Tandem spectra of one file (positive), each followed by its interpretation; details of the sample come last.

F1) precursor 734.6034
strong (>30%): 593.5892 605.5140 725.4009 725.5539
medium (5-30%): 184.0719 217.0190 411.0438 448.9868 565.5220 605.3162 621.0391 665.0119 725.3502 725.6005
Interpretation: Tentative composition C41H85NO7P+. This scan alone may not settle the call. Retention time: 8.2 min.

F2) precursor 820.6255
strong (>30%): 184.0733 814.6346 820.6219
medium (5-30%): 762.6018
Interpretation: Tentative composition C48H87NO7P+. Much of the strong signal is not assigned to this ion. Retention time: 7.4 min.

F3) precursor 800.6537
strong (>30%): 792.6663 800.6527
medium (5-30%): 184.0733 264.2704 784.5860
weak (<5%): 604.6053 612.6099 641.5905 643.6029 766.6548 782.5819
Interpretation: Tentative composition C46H91NO7P+. Retention time: 7.9 min.

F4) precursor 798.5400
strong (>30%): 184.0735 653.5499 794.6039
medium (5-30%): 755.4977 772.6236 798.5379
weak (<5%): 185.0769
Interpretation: Composition C45H78NNaO7P+; not identified further. This ion alone may not settle the call. Retention time: 7.2 min.

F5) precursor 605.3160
strong (>30%): 605.3174 [precursor]
medium (5-30%): 217.0181 [C8H11O3P2+] 279.1154 [C15H20O3P+] 335.1785 [C19H28O3P+] 411.0472 548.5397
weak (<5%): 215.1432 [C15H19O+] 223.0523 [C11H12O3P+] 264.2690 271.2065 [C19H27O+] 297.1255 343.0859 [C15H21O5P2+] 493.1913 [C25H35O6P2+] 549.2537 [C29H43O6P2+ loss of C4H8]
Interpretation: Likely Bis (2,4-di-tert-butylphenyl) pentaerythritol diphosphite, CC(C)(C)c1ccc(OP2OCC3(CO2)COP(Oc2ccc(C(C)(C)C)cc2C(C)(C)C)OC3)c(C(C)(C)C)c1 or a close isomer (C33H50O6P2, [M+H]+). Likely class: Benzene and substituted derivatives. Estimated probability 0.79. Retention time: 7.4 min.
Structure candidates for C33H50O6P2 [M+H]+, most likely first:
0.42 Bis (2,4-di-tert-butylphenyl) pentaerythritol diphosphite, CC(C)(C)c1ccc(OP2OCC3(CO2)COP(Oc2ccc(C(C)(C)C)cc2C(C)(C)C)OC3)c(C(C)(C)C)c1
0.05 CC(C)Cc1ccc(OP2OCC3(COP(Oc4ccc(C(C)(C)C)cc4CC(C)C)OC3)CO2)c(C(C)(C)C)c1
0.05 CC(C)(C)c1cccc(C(C)(C)C)c1OP1OCC2(CO1)COP(Oc1c(C(C)(C)C)cccc1C(C)(C)C)OC2
0.04 CC(C)Cc1ccc(OP2COC3(CO2)COP(Oc2ccc(C(C)(C)C)cc2CC(C)C)OC3)c(C(C)(C)C)c1
0.44 none of these

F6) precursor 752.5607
strong (>30%): 361.2746 [C23H37O3+] 742.5392 752.5615 [precursor]
medium (5-30%): 392.2933 579.5360 [C37H71O4+] 611.5422 [C41H71O3+]
weak (<5%): 203.1796 [C15H23+] 269.2264 294.3167 484.2828 [C25H43NO6P+] 601.5186 [C39H69O4+] 699.4972 734.5486 [C43H77NO6P+ loss of H2O] 750.1802
Interpretation: A weak lead: PE O-38:5, C43H78NO7P, [M+H]+. Estimated probability 0.56. Retention time: 7.3 min.

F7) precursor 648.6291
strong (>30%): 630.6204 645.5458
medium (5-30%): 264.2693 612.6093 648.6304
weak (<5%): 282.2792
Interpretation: Composition C42H82NO3+; not identified further. Retention time: 8.5 min.

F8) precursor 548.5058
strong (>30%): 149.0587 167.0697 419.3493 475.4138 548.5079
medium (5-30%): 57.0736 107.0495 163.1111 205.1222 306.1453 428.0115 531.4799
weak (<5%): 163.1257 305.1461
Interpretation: Tentative composition C35H66NO3+. The call may need more than this one scan. Retention time: 8.2 min.

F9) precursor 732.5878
strong (>30%): 591.5721 [C39H75O3+] 601.5185 [C39H69O4+] 730.5731 732.5912 [precursor]
medium (5-30%): 339.2890 [C21H39O3+] 392.2935 589.5505 619.5316
weak (<5%): 184.0739
Interpretation: Ion C41H83NO7P+, likely [M+H]+ of C41H82NO7P; structure open. Estimated probability 0.71. Retention time: 7.7 min.

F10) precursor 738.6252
strong (>30%): 589.5566 [C39H73O3+] 730.5787 738.6257 [precursor]
medium (5-30%): 264.2696 [C18H34N+] 579.5357 [C37H71O4+]
weak (<5%): 694.5417
Interpretation: A weak lead: HexCer 38:1;O2, C44H85NO8, [M+H-H2O]+. This ion alone may not settle the call. Estimated probability 0.53. Retention time: 7.4 min.

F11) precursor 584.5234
strong (>30%): 264.2697 [C18H34N+] 311.2568 313.2744 [C19H37O3+] 445.3700 548.5388 549.4915 [C35H65O4+ loss of H2O + NH3] 584.5250 [precursor]
medium (5-30%): 195.0356 217.0181 285.2429 [C17H33O3+] 339.2905 [C21H39O3+] 411.0447 548.4058 548.6158
Interpretation: Composition C35H70NO5+; not identified further. Likely class: Glycerolipids. This scan alone may not settle the call. Estimated probability 0.92. Retention time: 7.5 min.

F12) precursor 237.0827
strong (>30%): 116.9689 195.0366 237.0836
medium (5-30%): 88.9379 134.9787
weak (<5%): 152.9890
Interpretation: Likely calcium adduct ion: CaC8H21O3S+. Estimated probability 0.93. Retention time: 7.6 min.

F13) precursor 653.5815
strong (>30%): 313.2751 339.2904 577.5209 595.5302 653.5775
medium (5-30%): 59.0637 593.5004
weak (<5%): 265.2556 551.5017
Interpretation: Candidate ion formulas, none certain: C39H77N2O5+ (78% of fragment height). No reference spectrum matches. Retention time: 7.9 min.

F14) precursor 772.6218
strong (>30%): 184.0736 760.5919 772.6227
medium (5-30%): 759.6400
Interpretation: Tentative composition C44H87NO7P+. Retention time: 7.1 min.

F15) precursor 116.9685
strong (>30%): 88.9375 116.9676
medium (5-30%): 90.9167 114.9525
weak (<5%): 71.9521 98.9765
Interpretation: Reads as inorganic or metal-containing ion. Estimated probability 0.80. Retention time: 7.5 min.

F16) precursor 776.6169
strong (>30%): 738.6263 756.5856 776.6174 [precursor]
medium (5-30%): 184.0731 [C5H15NO4P+] 264.2704 [C18H34N+] 558.5595 [C38H72NO+] 576.5729 [C38H74NO2+] 589.5584 [C39H73O3+] 615.5660 730.5795 [C41H81NO7P+ loss of C2H6O]
weak (<5%): 236.2383 [C16H30N+] 579.5309 694.5384 733.5236
Interpretation: Tentative composition C43H87NO8P+. Estimated probability 0.58. Retention time: 7.4 min.

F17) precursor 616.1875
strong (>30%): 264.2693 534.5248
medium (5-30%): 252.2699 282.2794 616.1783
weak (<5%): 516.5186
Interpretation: Tentative composition C26H34NO16+. Retention time: 7.1 min.

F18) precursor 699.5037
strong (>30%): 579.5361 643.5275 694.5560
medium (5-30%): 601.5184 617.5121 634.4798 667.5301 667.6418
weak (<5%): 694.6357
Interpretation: Reads as inorganic or metal-containing ion. Estimated probability 0.80. Retention time: 8.0 min.

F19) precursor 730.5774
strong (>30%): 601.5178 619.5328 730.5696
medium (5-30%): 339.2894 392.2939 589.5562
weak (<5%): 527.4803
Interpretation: Candidate ion formulas, none certain: C41H81NO7P+ (93% of fragment height). The first would be C41H80NO7P as [M+H]+. Under C41H81NO7P+: main product ions: 601.5178 C39H69O4+, 589.5562 C39H73O3+, 339.2894 C21H39O3+. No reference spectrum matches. Retention time: 7.7 min.

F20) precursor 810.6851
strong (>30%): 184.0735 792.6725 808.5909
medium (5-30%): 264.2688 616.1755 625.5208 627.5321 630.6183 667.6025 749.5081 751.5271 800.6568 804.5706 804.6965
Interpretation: Losses from the precursor: H2O to 792.6725, C6H12O6 to 630.6183. No confident formula. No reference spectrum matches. Retention time: 7.9 min.

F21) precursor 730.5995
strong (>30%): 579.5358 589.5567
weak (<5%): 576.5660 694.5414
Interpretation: Candidate ion formulas, none certain: C45H80NO6+ (83% of fragment height). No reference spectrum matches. Retention time: 7.4 min.

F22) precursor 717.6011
strong (>30%): 579.5343 617.5107 [C37H70NaO5+] 643.5292 [C39H72NaO5+ loss of C4H10O] 694.5537 699.4947 717.5994 [precursor]
medium (5-30%): 601.5203 [C37H70NaO4+] 667.5259 667.6360 694.4959 694.6516 702.4889
weak (<5%): 644.5185 667.4929
Interpretation: Tentative composition C43H82NaO6+. Retention time: 8.0 min.

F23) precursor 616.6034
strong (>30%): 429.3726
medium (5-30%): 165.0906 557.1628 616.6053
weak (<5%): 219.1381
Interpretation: Candidate ion formulas, none certain: C41H78NO2+ (40% of fragment height). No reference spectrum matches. Retention time: 7.7 min.

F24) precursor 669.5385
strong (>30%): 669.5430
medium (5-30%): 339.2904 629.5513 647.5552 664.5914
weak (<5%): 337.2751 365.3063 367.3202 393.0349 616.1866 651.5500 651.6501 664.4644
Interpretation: Composition C41H74NaO5+; not identified further. Retention time: 8.2 min.

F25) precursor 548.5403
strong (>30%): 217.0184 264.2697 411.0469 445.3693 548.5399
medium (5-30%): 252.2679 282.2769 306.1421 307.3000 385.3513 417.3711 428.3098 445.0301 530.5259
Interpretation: Tentative composition C36H70NO2+. Much of the strong signal is not assigned to this ion. Retention time: 7.4 min.

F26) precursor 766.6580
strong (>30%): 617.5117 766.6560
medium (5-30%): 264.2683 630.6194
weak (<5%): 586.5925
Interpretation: Tentative composition C46H88NO7+. Retention time: 7.9 min.

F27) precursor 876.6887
strong (>30%): 758.5750 [C50H79O3P+•] 876.6868 [precursor]
medium (5-30%): 184.0732 [C5H15NO4P+] 617.5875 [C41H77O3+] 693.5622 [C42H78O5P+]
Interpretation: A weak lead: PC O-44:6, C52H94NO7P, [M+H]+. This scan alone may not settle the call. Estimated probability 0.67. Retention time: 8.0 min.

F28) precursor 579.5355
strong (>30%): 579.5344 [precursor]
medium (5-30%): 239.2378 [C16H31O+] 267.2694 [C18H35O+] 577.7083
weak (<5%): 57.0735 71.0877 81.0716 83.0870 85.1027 95.0866 [C7H11+] 97.1023 [C7H13+] 109.1022 [C8H13+] 123.1176 [C9H15+] 137.1329 [C10H17+]
Interpretation: Ion C37H71O4+, likely [M+H-H2O]+ of C37H72O5; structure open. Likely class: Glycerolipids. Estimated probability 0.87. Retention time: 8.4 min.

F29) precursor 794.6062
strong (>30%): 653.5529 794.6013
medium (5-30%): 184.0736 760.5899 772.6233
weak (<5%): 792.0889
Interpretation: Likely the lipid PC O-36:2 (C44H86NO7P, [M+Na]+). This ion alone may not settle the call. Estimated probability 0.80. Retention time: 7.2 min.

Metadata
Source: Mus musculus
Study design: Agouti mouse dams were fed control, Mediterranean or western diets before and during pregnancy and lactation. Plasma lipidomics of offspring at about 10 months of age tests whether prenatal diet changes lipid composition and metabolic risk.
Sample metadata: treatment: western diet (maternal); method: QTOF positive mode; time: 10.4 months of age; material: plasma
Study: Metabolomics Workbench ST000779 - GNPS - Lipidomics pilot project for mice exposure to bisphenol A and high fat diets
Keywords: Metabolomics Workbench, ST000779, MS analysis
